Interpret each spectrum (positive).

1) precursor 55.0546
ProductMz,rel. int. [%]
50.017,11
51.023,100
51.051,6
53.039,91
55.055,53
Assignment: Tentative composition C4H7+.

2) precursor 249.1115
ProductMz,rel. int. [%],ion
43.018,9,C2H3O+
55.055,100,C4H7+
59.049,6,C3H7O+
81.070,17,C6H9+
85.049,5,
85.065,16,C5H9O+
87.960,4,
91.053,7,
95.084,8,
121.102,5,C9H13+
123.076,5,
135.045,4,
135.080,5,C9H11O+
139.039,5,C7H7O3+
145.098,8,
153.055,57,C8H9O3+ (C6H8O lost)
161.095,12,C11H13O+ (C3H4O3 lost)
165.052,10,
171.979,5,
189.091,22,C12H13O2+ (C2H4O2 lost)
189.163,5,
207.100,13,
Assignment: Tentative composition C14H17O4+. (p = 0.84).

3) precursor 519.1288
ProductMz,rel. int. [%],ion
233.043,4,
473.120,4,
483.108,6,C28H19O8+ (2 H2O lost)
487.095,4,
501.117,100,C28H21O9+ (H2O lost)
502.121,11,
519.128,86,C28H23O10+ (precursor)
Assignment: Ion C28H23O10+, likely [M+H]+ of C28H22O10; structure open. (p = 0.87).
Structure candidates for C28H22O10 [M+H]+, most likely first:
Aschernaphthopyrone a, CC1Cc2cc3c(-c4c(O)cc(O)c5c(O)c6c(cc45)CC(C)OC6=O)c(O)cc(O)c3c(O)c2C(=O)O1, p=16%
Aschernaphthopyrone b, CC1Cc2cc3cc(O)c(-c4c(O)cc5cc6c(c(O)c5c4O)C(=O)OC(C)C6)c(O)c3c(O)c2C(=O)O1, p=13%
other, p=71%

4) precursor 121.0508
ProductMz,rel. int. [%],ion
52.019,4,C3H2N+ (C2H3N3 lost)
55.053,1,
67.029,12,C3H3N2+ (C2H2N2 lost)
77.039,4,
79.055,3,
91.054,3,
93.070,2,
94.040,66,C4H4N3+ (HCN lost)
105.069,2,
121.051,100,C5H5N4+ (precursor)
Assignment: [M+H]+ of C5H4N4, probably Purine, c1ncc2nc[nH]c2n1. (p = 0.85).
Structure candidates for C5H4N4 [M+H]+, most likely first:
Purine, c1ncc2nc[nH]c2n1, p=85%
other, p=15%

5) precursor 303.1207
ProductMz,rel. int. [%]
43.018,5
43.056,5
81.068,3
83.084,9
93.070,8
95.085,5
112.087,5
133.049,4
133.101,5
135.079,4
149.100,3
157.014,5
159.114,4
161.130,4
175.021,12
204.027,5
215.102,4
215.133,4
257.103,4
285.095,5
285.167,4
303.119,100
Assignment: Ion formula C15H20NaO5+; adduct and structure open.

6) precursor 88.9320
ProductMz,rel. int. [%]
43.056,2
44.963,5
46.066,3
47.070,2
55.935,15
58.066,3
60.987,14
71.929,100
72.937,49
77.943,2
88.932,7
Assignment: Likely inorganic or metal-containing ion. (p = 0.80).

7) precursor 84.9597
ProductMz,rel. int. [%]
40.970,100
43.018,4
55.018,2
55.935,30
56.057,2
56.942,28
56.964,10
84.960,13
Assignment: Likely inorganic or metal-containing ion. (p = 0.80).

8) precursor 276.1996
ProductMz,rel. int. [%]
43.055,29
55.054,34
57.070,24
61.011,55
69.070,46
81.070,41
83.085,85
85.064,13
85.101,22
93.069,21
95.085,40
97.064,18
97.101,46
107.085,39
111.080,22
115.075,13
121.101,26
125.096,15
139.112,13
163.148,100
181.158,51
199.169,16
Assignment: Candidate ion formulas, none certain: C14H30NO2S+, score 0.81. If right, neutral C14H29NO2S, [M+H]+. Assuming C14H30NO2S+: fragment formulas: 199.169 C12H23O2+, 181.158 C12H21O+, 163.148 C12H19+, 139.112 C9H15O+, 125.096 C8H13O+, 121.101 C9H13+, 115.075 C6H11O2+, 111.080 C7H11O+, 107.085 C8H11+, 97.101 C7H13+, 97.064 C6H9O+, 95.085 C7H11+, 93.069 C7H9+, 85.101 C6H13+, 85.064 C5H9O+, 83.085 C6H11+, 81.070 C6H9+, 69.070 C5H9+, 61.011 C2H5S+, 57.070 C4H9+, 55.054 C4H7+, 43.055 C3H7+.

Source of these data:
Sample origin: Homo sapiens
Mass spectrometer: 6545 Q-TOF LC/MS
Dose: 30 uL injection
Study: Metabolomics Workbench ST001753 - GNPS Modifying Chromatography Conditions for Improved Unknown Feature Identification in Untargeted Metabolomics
